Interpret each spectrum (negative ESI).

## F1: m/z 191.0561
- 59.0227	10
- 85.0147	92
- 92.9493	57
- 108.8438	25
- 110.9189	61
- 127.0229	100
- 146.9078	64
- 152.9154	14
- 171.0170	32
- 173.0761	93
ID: Best ion formula, uncertain: C7H11O6-. A better scan would help confirm this. Some main peaks are unassigned, so the spectrum may be mixed. The spectrum may be mixed. Retention time: 4102 s. Collision energy 35.

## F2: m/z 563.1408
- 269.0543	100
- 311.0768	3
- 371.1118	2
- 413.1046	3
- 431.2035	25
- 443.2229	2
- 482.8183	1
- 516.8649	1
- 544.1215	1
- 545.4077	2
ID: The ion is C26H27O14-. A better scan would help confirm this. Some main peaks are unassigned, so the spectrum may be mixed. The spectrum may be mixed. Retention time: 4133 s. Collision energy 35.

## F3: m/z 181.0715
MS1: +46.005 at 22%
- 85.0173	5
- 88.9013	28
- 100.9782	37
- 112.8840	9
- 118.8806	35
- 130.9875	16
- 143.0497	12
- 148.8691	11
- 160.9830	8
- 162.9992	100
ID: Best ion formula, uncertain: C6H13O6-. Some main peaks are unassigned, so the spectrum may be mixed. Retention time: 4142 s. Collision energy 35.

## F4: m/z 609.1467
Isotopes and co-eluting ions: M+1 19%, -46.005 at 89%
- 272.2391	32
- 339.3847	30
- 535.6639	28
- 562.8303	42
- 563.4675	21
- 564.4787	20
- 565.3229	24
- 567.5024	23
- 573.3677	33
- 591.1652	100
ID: Best ion formula, uncertain: C27H29O16-. A better scan would help confirm this. Some main peaks are unassigned, so the spectrum may be mixed. Retention time: 4141 s. Collision energy 35.

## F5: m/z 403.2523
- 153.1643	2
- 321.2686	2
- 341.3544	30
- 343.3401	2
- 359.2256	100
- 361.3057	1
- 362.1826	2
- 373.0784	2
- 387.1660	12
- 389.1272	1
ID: Candidate ion formulas, none certain: C21H39O5S- (score 0.16, explains 40%). Retention time: 4125 s. Collision energy 35.

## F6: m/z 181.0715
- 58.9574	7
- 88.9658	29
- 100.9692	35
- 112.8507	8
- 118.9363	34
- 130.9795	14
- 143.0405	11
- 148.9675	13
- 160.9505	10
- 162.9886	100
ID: The ion is C6H13O6-. A better scan would help confirm this. Some main peaks are unassigned, so the spectrum may be mixed. The spectrum may be mixed. Retention time: 4106 s. Collision energy 35.

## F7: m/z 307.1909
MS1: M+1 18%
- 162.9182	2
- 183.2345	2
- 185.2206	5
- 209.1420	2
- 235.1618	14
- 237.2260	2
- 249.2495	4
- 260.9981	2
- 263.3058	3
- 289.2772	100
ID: Best ion formula, uncertain: C18H27O4-. Some main peaks are unassigned, so the spectrum may be mixed. Retention time: 4140 s. Collision energy 35.

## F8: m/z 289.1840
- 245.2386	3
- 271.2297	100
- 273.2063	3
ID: Best ion formula, uncertain: C15H29O3S-. A better scan would help confirm this. Some main peaks are unassigned, so the spectrum may be mixed. Retention time: 4113 s. Collision energy 35.

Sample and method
Listed for the study as a whole: Petroselinum crispum, blank sample
Mass spectrometer: LTQ-FT (Thermo Fisher Scientific)
Sample: organism: Petroselinum crispum; cultivar: Paramount; treatment: cultivation shelf grown; tissue: shoot
Dataset: LC-MS analysis of parsley
